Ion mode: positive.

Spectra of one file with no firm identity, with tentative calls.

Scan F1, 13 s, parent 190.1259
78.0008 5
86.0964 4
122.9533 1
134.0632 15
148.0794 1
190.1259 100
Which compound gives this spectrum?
C9H20NOS+; most likely C9H19NOS as [M+H]+. No structure assigned. Confidence 0.87.
Fragment ions: 190.1259 precursor; 148.0794 C6H14NOS+; 134.0632 C5H12NOS+; 86.0964 C5H12N+; 78.0008 CH4NOS+

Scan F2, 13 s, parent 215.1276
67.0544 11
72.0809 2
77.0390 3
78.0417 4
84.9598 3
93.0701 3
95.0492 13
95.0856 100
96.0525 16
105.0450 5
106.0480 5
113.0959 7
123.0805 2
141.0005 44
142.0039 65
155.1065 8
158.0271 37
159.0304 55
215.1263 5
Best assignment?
Tentative composition C11H19O4+. This spectrum alone may not be enough to confirm it. Some main peaks are unassigned, so the spectrum may be mixed.

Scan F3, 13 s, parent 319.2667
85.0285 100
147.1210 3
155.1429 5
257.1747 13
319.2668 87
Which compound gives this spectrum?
Small ions: 85.0285 C4H5O2+. Formula: undetermined. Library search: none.

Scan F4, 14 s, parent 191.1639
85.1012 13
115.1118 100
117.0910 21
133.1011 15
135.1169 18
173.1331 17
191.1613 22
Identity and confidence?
C10H23O3+; most likely C10H22O3 as [M+H]+. No structure assigned. Confidence 0.89.
Fragment ions: 117.0910 C6H13O2+; 115.1118 C7H15O+; 85.1012 C6H13+

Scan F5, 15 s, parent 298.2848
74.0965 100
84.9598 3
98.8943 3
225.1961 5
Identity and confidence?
Tentative composition C17H36N3O+. Confidence 0.64.
Fragment ions: 225.1961 C13H25N2O+; 74.0965 C4H12N+

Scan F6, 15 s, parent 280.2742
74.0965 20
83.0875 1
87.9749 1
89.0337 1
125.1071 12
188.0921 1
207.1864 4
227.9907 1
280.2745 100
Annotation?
C17H34N3+; most likely C17H33N3 as [M+H]+. No structure assigned. Confidence 0.84.
Structure candidates for C17H33N3 [M+H]+, most likely first: 2,3-dicyclohexyl-1,1-diethylguanidine, CCN(CC)C(=NC1CCCCC1)NC1CCCCC1, p=34%; none of these, p=66%
Fragment ions: 280.2745 precursor; 207.1864 C13H23N2+; 125.1071 C7H13N2+; 74.0965 C4H12N+

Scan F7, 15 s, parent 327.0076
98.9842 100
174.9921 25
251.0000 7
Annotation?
Tentative composition C9H19Cl3O4P+. Confidence 0.80.
Structure candidates for C9H18Cl3O4P [M+H]+, most likely first: Tris(2-chloropropyl) phosphate, CC(Cl)COP(=O)(OCC(C)Cl)OCC(C)Cl, p=39%; Tris(1-chloro-2-propyl)phosphate, CC(CCl)OP(=O)(OC(C)CCl)OC(C)CCl, p=17%; bis(1-chloropropan-2-yl) 2-chloropropyl phosphate, CC(Cl)COP(=O)(OC(C)CCl)OC(C)CCl, p=6%; 1-chloropropan-2-yl bis(2-chloropropyl) phosphate, CC(Cl)COP(=O)(OCC(C)Cl)OC(C)CCl, p=4%; Tris(3-chloropropyl) phosphate, O=P(OCCCCl)(OCCCCl)OCCCCl, p=4%; none of these, p=30%

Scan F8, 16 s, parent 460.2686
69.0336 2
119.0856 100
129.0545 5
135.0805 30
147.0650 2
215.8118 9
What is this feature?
Formula candidates: C26H38NO6+, score 0.87. Under C26H38NO6+: fragments: 135.0805 C9H11O+, 129.0545 C6H9O3+, 119.0856 C9H11+. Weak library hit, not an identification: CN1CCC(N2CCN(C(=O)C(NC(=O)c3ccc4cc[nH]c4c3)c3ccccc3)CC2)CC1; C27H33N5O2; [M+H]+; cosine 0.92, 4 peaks.

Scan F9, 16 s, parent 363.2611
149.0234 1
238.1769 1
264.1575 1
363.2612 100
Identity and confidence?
Tentative composition C19H36N2NaO3+.

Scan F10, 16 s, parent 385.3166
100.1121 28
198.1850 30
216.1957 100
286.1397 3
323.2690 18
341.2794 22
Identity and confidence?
Formula candidates: C20H41N4O3+, score 0.73. Top candidate: [M+H]+ of C20H40N4O3. Under C20H41N4O3+: fragment formulas: 341.2794 C19H37N2O3+, 323.2690 C19H35N2O2+, 216.1957 C12H26NO2+, 198.1850 C12H24NO+, 100.1121 C6H14N+. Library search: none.

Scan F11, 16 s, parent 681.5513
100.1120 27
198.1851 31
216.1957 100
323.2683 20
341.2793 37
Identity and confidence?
Likely CUDA (internal standard), O=C(O)CCCCCCCCCCCNC(=O)NC1CCCCC1 or a close isomer (C19H36N2O3, [2M+H]+). This ion alone may not settle the call. Confidence 0.80.
Fragment ions: 341.2793 C19H37N2O3+; 216.1957 C12H26NO2+; 198.1851 C12H24NO+; 100.1120 C6H14N+

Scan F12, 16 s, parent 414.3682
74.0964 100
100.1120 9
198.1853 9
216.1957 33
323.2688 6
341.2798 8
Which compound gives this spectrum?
Formula candidates: C23H48N3O3+, score 0.85. Top candidate: [M+H]+ of C23H47N3O3. Under C23H48N3O3+: fragments: 341.2798 C19H37N2O3+, 216.1957 C12H26NO2+, 198.1853 C12H24NO+, 100.1120 C6H14N+, 74.0964 C4H12N+. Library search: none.

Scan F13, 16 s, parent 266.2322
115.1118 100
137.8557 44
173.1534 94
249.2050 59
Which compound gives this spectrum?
Tentative composition C13H32NO4+. Confidence 0.90.
Fragment ions: 173.1534 C10H21O2+; 115.1118 C7H15O+

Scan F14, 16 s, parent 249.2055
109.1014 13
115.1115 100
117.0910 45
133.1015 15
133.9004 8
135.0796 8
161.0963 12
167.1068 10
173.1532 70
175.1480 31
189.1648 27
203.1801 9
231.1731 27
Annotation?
C13H29O4+; most likely C13H28O4 as [M+H]+. No structure assigned. Confidence 0.85.
Fragment ions: 173.1532 C10H21O2+; 133.1015 C10H13+; 117.0910 C6H13O2+; 115.1115 C7H15O+; 109.1014 C8H13+

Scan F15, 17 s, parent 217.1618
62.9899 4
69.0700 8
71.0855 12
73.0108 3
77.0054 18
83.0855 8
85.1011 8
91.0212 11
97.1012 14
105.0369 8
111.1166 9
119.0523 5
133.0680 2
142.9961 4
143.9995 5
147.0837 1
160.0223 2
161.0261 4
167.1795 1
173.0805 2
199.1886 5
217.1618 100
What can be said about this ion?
Tentative composition C12H25OS+. This spectrum alone may not be enough to confirm it. Confidence 0.80.
Fragment ions: 217.1618 precursor; 167.1795 C12H23+; 147.0837 C7H15OS+; 133.0680 C6H13OS+; 119.0523 C5H11OS+; 111.1166 C8H15+; 105.0369 C4H9OS+; 97.1012 C7H13+; 91.0212 C3H7OS+; 85.1011 C6H13+; 83.0855 C6H11+; 77.0054 C2H5OS+; 73.0108 C3H5S+; 71.0855 C5H11+; 69.0700 C5H9+; 62.9899 CH3OS+

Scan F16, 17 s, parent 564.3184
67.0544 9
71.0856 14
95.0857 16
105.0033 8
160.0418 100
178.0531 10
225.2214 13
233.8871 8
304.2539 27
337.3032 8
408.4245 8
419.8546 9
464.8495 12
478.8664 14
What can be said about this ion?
Small ions: 95.0857 C7H11+, 71.0856 C5H11+, 67.0544 C5H7+. Formula: undetermined. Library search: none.

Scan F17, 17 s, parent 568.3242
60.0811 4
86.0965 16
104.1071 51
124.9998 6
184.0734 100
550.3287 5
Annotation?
Tentatively the lipid PC 18:1;O2 (C26H50NO10P, [M+H]+). Confidence 0.84.
Fragment ions: 184.0734 C5H15NO4P+; 124.9998 C2H6O4P+; 104.1071 C5H14NO+; 86.0965 C5H12N+

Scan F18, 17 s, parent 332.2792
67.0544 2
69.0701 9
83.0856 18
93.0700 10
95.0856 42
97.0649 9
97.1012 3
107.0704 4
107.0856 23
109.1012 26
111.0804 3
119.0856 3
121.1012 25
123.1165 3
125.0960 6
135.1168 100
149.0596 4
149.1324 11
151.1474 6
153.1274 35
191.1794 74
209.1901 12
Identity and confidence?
C18H38NO4+; most likely C18H34O4 as [M+NH4]+. No structure assigned. Confidence 0.89.
Structure candidates for C18H34O4 [M+NH4]+, most likely first: CC(C)CC(C)(C#CC(C)(CC(C)C)OCCO)OCCO, p=29%; none of these, p=71%
Fragment ions: 153.1274 C10H17O+; 151.1474 C11H19+; 149.1324 C11H17+; 135.1168 C10H15+; 125.0960 C8H13O+; 121.1012 C9H13+; 109.1012 C8H13+; 107.0856 C8H11+; 97.0649 C6H9O+; 95.0856 C7H11+; 93.0700 C7H9+; 83.0856 C6H11+; 69.0701 C5H9+

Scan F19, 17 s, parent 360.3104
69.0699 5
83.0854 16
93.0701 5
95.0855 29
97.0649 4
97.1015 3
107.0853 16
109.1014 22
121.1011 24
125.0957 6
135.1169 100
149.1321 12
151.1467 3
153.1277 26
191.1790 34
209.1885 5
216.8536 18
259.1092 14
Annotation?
Tentative composition C20H42NO4+. Confidence 0.58.
Structure candidates for C20H38O4 [M+NH4]+, most likely first: 3-hexanoyloxytetradecanoic acid, CCCCCCCCCCCC(CC(=O)O)OC(=O)CCCCC, p=6%; 8-hexanoyloxytetradecanoic acid, CCCCCCC(CCCCCCC(=O)O)OC(=O)CCCCC, p=4%; none of these, p=90%
Fragment ions: 191.1790 C14H23+; 153.1277 C10H17O+; 149.1321 C11H17+; 135.1169 C10H15+; 125.0957 C8H13O+; 121.1011 C9H13+; 109.1014 C8H13+; 107.0853 C8H11+; 95.0855 C7H11+; 93.0701 C7H9+; 83.0854 C6H11+; 69.0699 C5H9+

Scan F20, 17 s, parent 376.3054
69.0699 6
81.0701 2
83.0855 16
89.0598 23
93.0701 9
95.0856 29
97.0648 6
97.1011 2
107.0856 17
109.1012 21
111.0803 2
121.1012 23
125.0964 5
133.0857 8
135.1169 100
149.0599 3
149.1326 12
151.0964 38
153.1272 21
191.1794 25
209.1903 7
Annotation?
C20H42NO5+; most likely C20H38O5 as [M+NH4]+. No structure assigned. Confidence 0.89.
Fragment ions: 191.1794 C14H23+; 153.1272 C10H17O+; 151.0964 C6H15O4+; 149.1326 C11H17+; 135.1169 C10H15+; 125.0964 C8H13O+; 121.1012 C9H13+; 109.1012 C8H13+; 107.0856 C8H11+; 97.0648 C6H9O+; 95.0856 C7H11+; 93.0701 C7H9+; 83.0855 C6H11+; 69.0699 C5H9+

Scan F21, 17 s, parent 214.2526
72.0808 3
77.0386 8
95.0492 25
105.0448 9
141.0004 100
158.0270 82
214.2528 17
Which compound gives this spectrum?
Tentative composition C14H32N+. Some main peaks are unassigned, so the spectrum may be mixed.

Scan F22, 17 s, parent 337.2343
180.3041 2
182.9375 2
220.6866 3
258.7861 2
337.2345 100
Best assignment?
The ion is C18H34NaO4+. This ion alone may not settle the call.
